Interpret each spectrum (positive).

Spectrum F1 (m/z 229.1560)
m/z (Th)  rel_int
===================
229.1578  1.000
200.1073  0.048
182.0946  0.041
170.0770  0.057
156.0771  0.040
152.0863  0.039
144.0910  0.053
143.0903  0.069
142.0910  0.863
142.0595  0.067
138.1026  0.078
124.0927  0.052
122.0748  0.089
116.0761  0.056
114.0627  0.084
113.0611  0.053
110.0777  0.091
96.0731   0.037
Small ions: 113.0611 C6H9O2+. No confident formula. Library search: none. Eluted at 0.4 min.

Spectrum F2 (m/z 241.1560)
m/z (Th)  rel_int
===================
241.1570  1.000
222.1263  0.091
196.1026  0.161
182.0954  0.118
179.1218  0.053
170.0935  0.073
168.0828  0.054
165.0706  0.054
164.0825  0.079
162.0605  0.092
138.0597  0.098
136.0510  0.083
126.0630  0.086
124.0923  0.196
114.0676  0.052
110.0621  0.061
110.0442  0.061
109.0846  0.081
Tentative composition C12H21N2O3+. A better scan would help confirm this. Eluted at 0.5 min.

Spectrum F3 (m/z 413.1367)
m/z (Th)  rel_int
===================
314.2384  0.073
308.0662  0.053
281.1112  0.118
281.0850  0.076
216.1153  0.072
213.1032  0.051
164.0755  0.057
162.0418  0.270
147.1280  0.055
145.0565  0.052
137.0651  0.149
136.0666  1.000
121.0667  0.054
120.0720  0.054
Tentative composition C15H21N6O8+. A better scan would help confirm this. Some main peaks are unassigned, so the spectrum may be mixed. Eluted at 2.3 min.

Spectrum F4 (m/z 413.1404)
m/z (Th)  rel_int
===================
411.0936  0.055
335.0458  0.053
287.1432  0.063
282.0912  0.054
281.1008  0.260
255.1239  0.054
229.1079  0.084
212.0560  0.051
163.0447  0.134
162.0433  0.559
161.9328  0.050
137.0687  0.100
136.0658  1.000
[M+H]+ of C15H20N6O8, probably N6-Threonylcarbamoyladenosine, CC(O)C(NC(=O)Nc1ncnc2c1ncn2C1OC(CO)C(O)C1O)C(=O)O. Some main peaks are unassigned, so the spectrum may be mixed. Eluted at 2.3 min.

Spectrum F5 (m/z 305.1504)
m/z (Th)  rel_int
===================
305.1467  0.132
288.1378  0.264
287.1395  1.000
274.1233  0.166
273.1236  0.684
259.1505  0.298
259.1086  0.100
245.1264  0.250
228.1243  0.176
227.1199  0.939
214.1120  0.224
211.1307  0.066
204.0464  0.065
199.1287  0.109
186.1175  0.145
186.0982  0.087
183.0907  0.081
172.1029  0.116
Tentative composition C16H21N2O4+. Eluted at 2.6 min.
Annotated peaks: 183.0907 C12H11N2+ | 211.1307 C12H19O3+ (loss of C4H2N2O) | 227.1199 C14H15N2O+ (loss of C2H6O3) | 245.1264 C14H17N2O2+ (loss of C2H4O2) | 259.1086 C14H15N2O3+ (loss of C2H6O) | 273.1236 C15H17N2O3+ (loss of CH4O) | 287.1395 C16H19N2O3+ (loss of H2O) | 305.1467 precursor

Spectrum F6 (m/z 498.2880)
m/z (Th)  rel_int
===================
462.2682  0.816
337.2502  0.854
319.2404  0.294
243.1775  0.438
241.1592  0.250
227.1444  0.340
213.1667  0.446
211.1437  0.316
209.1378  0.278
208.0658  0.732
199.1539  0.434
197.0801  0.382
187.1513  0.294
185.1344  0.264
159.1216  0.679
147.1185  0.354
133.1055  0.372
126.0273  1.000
The ion is C26H44NO6S+. Likely class: Steroids and steroid derivatives. Eluted at 2.9 min.
Annotated peaks: 133.1055 C7H17S+ | 147.1185 C8H19S+ | 159.1216 C9H19S+ | 185.1344 C11H21S+ | 187.1513 C11H23S+ | 197.0801 C10H13O4+ | 209.1378 C9H21O5+ | 213.1667 C13H25S+ | 243.1775 C14H27OS+ | 319.2404 C24H31+ | 337.2502 C24H33O+ | 462.2682 C26H40NO4S+ (loss of 2 H2O)

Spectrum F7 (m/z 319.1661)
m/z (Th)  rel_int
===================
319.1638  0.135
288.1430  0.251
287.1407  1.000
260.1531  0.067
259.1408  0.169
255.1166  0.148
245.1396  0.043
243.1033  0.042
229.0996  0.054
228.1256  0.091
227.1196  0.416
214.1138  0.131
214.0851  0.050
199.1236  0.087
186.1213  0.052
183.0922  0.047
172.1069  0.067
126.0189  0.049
Likely formula C17H22N2O4 ([M+H]+, ion C17H23N2O4+). A better scan would help confirm this. Eluted at 3.0 min.
Annotated peaks: 126.0189 C5H4NO3+ | 183.0922 C12H11N2+ | 199.1236 C13H15N2+ | 214.0851 C13H12NO2+ | 227.1196 C14H15N2O+ (loss of C3H8O3) | 243.1033 C15H15O3+ (loss of C2H8N2O) | 287.1407 C16H19N2O3+ (loss of CH4O) | 319.1638 precursor

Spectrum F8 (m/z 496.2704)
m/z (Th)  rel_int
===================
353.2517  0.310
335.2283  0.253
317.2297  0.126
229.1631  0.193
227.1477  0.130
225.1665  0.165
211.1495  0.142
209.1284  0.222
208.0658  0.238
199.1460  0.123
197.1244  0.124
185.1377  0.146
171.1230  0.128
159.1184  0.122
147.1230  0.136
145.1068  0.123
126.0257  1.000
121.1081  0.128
Likely formula C26H41NO6S ([M+H]+, ion C26H42NO6S+). Likely class: Steroids and steroid derivatives. Eluted at 3.1 min.
Annotated peaks: 159.1184 C9H19S+ | 199.1460 C15H19+ | 225.1665 C14H25S+ | 227.1477 C13H23OS+ | 229.1631 C13H25OS+ | 353.2517 C21H37O2S+

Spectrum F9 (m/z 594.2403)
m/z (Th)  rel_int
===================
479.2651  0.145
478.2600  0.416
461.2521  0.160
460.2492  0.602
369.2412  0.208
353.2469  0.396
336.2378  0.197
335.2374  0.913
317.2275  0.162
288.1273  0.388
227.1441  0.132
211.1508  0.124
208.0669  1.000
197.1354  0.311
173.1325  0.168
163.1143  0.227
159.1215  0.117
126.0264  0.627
Likely formula C26H43NO10S2 ([M+H]+, ion C26H44NO10S2+). Likely class: Steroids and steroid derivatives. Eluted at 3.2 min.
Chance of each structure for C26H43NO10S2 [M+H]+: CC(CCC(=O)NCCS(=O)(=O)O)C1CCC2C3C(=O)CC4CC(OS(=O)(=O)O)CCC4(C)C3CC(O)C12C (in silico) (0.06) | CC(CCC(=O)NCCS(=O)(=O)O)C1CCC2C3C(OS(=O)(=O)O)CC4CC(=O)CCC4(C)C3CC(O)C12C (in silico) (0.04) | something else (0.90)
Annotated peaks: 159.1215 C9H19S+ | 163.1143 C8H19OS+ | 173.1325 C13H17+ | 197.1354 C12H21S+ | 211.1508 C13H23S+

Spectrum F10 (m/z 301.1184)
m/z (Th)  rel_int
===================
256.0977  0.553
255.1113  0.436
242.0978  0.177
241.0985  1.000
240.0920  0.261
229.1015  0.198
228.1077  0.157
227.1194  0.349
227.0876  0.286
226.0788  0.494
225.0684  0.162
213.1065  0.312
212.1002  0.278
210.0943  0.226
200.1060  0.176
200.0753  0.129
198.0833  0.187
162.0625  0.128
Tentative composition C16H17N2O4+. A better scan would help confirm this. Some main peaks are unassigned, so the spectrum may be mixed. Eluted at 3.3 min.

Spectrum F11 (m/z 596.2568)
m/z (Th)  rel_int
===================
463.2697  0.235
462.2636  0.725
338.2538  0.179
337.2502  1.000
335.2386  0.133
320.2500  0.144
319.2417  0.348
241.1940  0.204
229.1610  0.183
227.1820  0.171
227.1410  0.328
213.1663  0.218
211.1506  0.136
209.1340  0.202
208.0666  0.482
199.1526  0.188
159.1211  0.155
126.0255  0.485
Tentatively 3-Sulfocholyltaurine, CC(CCC(=O)NCCS(=O)(=O)O)C1CCC2C3C(O)CC4CC(OS(=O)(=O)O)CCC4(C)C3CC(O)C12C or a related isomer (C26H45NO10S2, [M+H]+). Likely class: Steroids and steroid derivatives. Eluted at 3.4 min.
Chance of each structure for C26H45NO10S2 [M+H]+: 3-Sulfocholyltaurine, CC(CCC(=O)NCCS(=O)(=O)O)C1CCC2C3C(O)CC4CC(OS(=O)(=O)O)CCC4(C)C3CC(O)C12C (0.40) | CC(CCC(=O)NCCS(=O)(=O)O)C1CCC2C3C(OS(=O)(=O)O)CC4CC(O)CCC4(C)C3CC(O)C12C (0.13) | CC(CCC(=O)NCCS(=O)(=O)O)C1CCC2C3C(OS(=O)(=O)O)C(O)C4CC(O)CCC4(C)C3CCC12C (0.06) | something else (0.41)
Annotated peaks: 159.1211 C9H19S+ | 199.1526 C12H23S+ | 211.1506 C13H23S+ | 213.1663 C13H25S+ | 227.1410 C16H19O+ | 227.1820 C14H27S+ | 229.1610 C13H25OS+ | 241.1940 C18H25+ | 337.2502 C24H33O+

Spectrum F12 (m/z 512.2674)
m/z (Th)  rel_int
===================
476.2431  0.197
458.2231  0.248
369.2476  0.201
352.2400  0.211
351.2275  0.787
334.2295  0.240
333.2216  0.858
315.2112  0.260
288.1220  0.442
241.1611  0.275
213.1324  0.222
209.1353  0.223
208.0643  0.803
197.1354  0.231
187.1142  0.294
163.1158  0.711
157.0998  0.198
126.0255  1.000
The ion is C26H42NO7S+. Eluted at 3.4 min.
Annotated peaks: 157.0998 C12H13+ | 163.1158 C8H19OS+ | 187.1142 C10H19OS+ | 197.1354 C12H21S+ | 208.0643 C7H14NO4S+ | 209.1353 C13H21S+ | 213.1324 C12H21OS+ | 241.1611 C14H25OS+ | 288.1220 C16H18NO4+ | 351.2275 C24H31O2+ | 458.2231 C22H36NO7S+ (loss of C4H6) | 476.2431 C26H38NO5S+ (loss of 2 H2O)

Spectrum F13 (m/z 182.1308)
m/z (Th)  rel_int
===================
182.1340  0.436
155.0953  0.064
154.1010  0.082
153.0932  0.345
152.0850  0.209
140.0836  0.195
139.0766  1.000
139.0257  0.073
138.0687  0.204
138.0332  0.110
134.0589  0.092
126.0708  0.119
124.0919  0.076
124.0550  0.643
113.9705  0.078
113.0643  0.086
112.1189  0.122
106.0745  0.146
The ion is C9H16N3O+. A better scan would help confirm this. Some main peaks are unassigned, so the spectrum may be mixed. Eluted at 3.4 min.

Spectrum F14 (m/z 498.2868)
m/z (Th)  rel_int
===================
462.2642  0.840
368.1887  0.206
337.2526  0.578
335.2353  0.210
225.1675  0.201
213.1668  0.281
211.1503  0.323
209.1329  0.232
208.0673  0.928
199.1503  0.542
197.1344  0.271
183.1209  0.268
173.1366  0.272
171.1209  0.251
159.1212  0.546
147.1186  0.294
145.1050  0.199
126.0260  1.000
The ion is C26H44NO6S+. Likely class: Steroids and steroid derivatives. Eluted at 3.4 min.
Annotated peaks: 145.1050 C8H17S+ | 147.1186 C8H19S+ | 159.1212 C9H19S+ | 171.1209 C10H19S+ | 173.1366 C10H21S+ | 183.1209 C11H19S+ | 197.1344 C12H21S+ | 199.1503 C12H23S+ | 209.1329 C16H17+ | 211.1503 C13H23S+ | 213.1668 C13H25S+ | 225.1675 C14H25S+ | 335.2353 C24H31O+ | 368.1887 C19H30NO4S+ | 462.2642 C26H40NO4S+ (loss of 2 H2O)

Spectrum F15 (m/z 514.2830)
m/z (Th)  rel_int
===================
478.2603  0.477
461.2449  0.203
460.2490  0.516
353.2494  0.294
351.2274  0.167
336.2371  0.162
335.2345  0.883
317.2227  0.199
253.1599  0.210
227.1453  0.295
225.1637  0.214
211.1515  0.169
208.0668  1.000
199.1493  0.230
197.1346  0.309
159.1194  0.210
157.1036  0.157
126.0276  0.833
The ion is C26H44NO7S+. Likely class: Steroids and steroid derivatives. A better scan would help confirm this. Eluted at 3.6 min.
Chance of each structure for C26H43NO7S [M+H]+: CC(CCC(=O)NCCS(=O)(=O)O)C1CCC2C3C(=CC(O)C12C)C1(C)CCC(O)CC1CC3O (0.24) | CC(CCC(=O)NCCS(=O)(=O)O)C1CCC23C4C(CC(O)C12C)C1(C)CCC(O)CC1CC43O (0.05) | something else (0.71)
Annotated peaks: 157.1036 C9H17S+ | 159.1194 C9H19S+ | 197.1346 C12H21S+ | 211.1515 C13H23S+ | 225.1637 C17H21+ | 227.1453 C13H23OS+ | 317.2227 C24H29+ | 335.2345 C24H31O+ | 460.2490 C26H38NO4S+ (loss of 3 H2O) | 478.2603 C26H40NO5S+ (loss of 2 H2O)

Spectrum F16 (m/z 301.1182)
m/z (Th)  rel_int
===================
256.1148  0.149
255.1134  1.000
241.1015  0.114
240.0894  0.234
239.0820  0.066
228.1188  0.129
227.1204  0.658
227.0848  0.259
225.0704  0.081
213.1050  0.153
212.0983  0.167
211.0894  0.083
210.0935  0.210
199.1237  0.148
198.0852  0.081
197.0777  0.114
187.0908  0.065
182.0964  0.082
Tentative composition C16H17N2O4+. A better scan would help confirm this. Some main peaks are unassigned, so the spectrum may be mixed. Eluted at 3.6 min.

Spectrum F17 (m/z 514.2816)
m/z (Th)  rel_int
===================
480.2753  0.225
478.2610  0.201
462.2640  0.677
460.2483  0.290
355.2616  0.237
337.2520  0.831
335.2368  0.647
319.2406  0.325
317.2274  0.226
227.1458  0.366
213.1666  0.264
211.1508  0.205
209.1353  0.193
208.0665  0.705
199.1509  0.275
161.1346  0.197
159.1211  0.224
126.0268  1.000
The ion is C26H44NO7S+. Likely class: Steroids and steroid derivatives. Eluted at 3.8 min.
Annotated peaks: 159.1211 C9H19S+ | 161.1346 C9H21S+ | 199.1509 C12H23S+ | 209.1353 C13H21S+ | 211.1508 C13H23S+ | 213.1666 C13H25S+ | 227.1458 C13H23OS+ | 319.2406 C24H31+ | 355.2616 C24H35O2+ | 460.2483 C26H38NO4S+ (loss of 3 H2O) | 478.2610 C26H40NO5S+ (loss of 2 H2O)

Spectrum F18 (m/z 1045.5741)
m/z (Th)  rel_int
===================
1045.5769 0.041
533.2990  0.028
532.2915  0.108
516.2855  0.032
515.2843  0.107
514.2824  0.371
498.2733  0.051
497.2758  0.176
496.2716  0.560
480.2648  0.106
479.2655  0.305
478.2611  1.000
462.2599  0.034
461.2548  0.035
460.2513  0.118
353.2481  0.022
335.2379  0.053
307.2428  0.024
Tentative composition C52H89N2O15S2+. Another ion of the same compound would help confirm this. Eluted at 3.9 min.

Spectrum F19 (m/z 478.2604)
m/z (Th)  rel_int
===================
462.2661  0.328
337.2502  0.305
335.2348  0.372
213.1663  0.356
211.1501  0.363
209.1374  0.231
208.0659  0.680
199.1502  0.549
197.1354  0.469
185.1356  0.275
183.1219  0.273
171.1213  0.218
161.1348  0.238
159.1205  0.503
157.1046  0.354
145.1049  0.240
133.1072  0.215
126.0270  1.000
Tentative composition C26H40NO5S+. Eluted at 3.9 min.
Annotated peaks: 145.1049 C8H17S+ | 157.1046 C9H17S+ | 159.1205 C9H19S+ | 161.1348 C9H21S+ | 171.1213 C10H19S+ | 185.1356 C11H21S+ | 197.1354 C12H21S+ | 199.1502 C12H23S+ | 211.1501 C13H23S+ | 213.1663 C13H25S+ | 335.2348 C24H31O+ | 337.2502 C24H33O+

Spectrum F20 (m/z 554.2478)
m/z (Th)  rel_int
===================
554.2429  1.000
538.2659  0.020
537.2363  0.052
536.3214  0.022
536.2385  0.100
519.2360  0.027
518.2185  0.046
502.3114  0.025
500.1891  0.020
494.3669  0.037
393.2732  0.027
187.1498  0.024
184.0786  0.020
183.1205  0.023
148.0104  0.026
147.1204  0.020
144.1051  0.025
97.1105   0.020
Tentative composition C29H36N3O8+. A better scan would help confirm this. Eluted at 4.3 min.

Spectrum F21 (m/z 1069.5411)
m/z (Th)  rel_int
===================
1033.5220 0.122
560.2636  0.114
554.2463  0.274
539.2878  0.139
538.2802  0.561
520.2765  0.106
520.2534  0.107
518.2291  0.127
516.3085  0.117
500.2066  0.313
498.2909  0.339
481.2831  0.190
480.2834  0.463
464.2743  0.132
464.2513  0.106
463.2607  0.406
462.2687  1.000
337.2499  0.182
Tentative composition C52H90KN2O14S2+. Another ion of the same compound would help confirm this. Eluted at 4.3 min.
Annotated peaks: 1033.5220 C52H86KN2O12S2+ (loss of 2 H2O)

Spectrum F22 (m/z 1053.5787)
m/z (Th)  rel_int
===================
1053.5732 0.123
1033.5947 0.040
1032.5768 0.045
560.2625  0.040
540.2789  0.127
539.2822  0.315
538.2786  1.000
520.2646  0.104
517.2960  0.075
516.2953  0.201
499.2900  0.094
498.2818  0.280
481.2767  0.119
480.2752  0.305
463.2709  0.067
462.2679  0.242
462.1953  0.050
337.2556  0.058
The ion is C52H90N2NaO14S2+. Some main peaks are unassigned, so the spectrum may be mixed. Eluted at 4.4 min.

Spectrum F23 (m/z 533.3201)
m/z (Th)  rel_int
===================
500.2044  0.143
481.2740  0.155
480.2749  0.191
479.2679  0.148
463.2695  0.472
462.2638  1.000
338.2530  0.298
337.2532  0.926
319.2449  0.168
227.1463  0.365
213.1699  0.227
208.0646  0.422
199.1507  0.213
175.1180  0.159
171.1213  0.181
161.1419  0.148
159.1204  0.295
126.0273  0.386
[M+NH4]+ of C26H45NO7S; probably Taurocholic acid, CC(CCC(=O)NCCS(=O)(=O)O)C1CCC2C3C(O)CC4CC(O)CCC4(C)C3CC(O)C12C or a near isomer. Eluted at 4.4 min.
Chance of each structure for C26H45NO7S [M+NH4]+: Taurocholic acid, CC(CCC(=O)NCCS(=O)(=O)O)C1CCC2C3C(O)CC4CC(O)CCC4(C)C3CC(O)C12C (0.19) | CC(CCC(=O)NCCS(=O)(=O)O)C1CCC2C3CC(O)C4CC(O)CCC4(C)C3CC(O)C12C (0.03) | taurohyocholic acid, CC(CCC(=O)NCCS(=O)(=O)O)C1CCC2C3C(O)C(O)C4CC(O)CCC4(C)C3CCC12C (0.03) | something else (0.75)
Annotated peaks: 159.1204 C9H19S+ | 171.1213 C10H19S+ | 199.1507 C12H23S+ | 208.0646 C7H14NO4S+ | 227.1463 C13H23OS+ | 480.2749 C26H42NO5S+ (loss of 2 H2O + NH3) | 481.2740 C25H41N2O5S+ (loss of CH8O2)

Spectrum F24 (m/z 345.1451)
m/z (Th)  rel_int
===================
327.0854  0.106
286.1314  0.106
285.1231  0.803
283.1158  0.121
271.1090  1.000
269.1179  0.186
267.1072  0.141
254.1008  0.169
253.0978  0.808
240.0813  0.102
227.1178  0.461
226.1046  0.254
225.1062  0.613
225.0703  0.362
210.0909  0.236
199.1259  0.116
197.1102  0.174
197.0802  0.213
Likely formula C18H20N2O5 ([M+H]+, ion C18H21N2O5+). A better scan would help confirm this. Eluted at 4.5 min.
Annotated peaks: 197.0802 C10H13O4+ | 210.0909 C14H12NO+ | 226.1046 C11H16NO4+ | 227.1178 C14H15N2O+ | 253.0978 C15H13N2O2+ (loss of C3H8O3) | 269.1179 C17H17O3+ (loss of CH4N2O2) | 271.1090 C15H15N2O3+ (loss of C3H6O2) | 285.1231 C16H17N2O3+ (loss of C2H4O2)

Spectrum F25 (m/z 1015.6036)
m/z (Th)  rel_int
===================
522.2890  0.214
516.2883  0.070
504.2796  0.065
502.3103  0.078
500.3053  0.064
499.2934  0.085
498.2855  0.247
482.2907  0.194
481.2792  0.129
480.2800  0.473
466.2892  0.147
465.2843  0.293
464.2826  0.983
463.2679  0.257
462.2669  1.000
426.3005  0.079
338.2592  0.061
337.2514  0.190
Tentative composition C54H88NaO16+. Another ion of the same compound would help confirm this. Some main peaks are unassigned, so the spectrum may be mixed. Eluted at 4.7 min.

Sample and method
Source given for the study: animalia
MS platform: maXis
Preparation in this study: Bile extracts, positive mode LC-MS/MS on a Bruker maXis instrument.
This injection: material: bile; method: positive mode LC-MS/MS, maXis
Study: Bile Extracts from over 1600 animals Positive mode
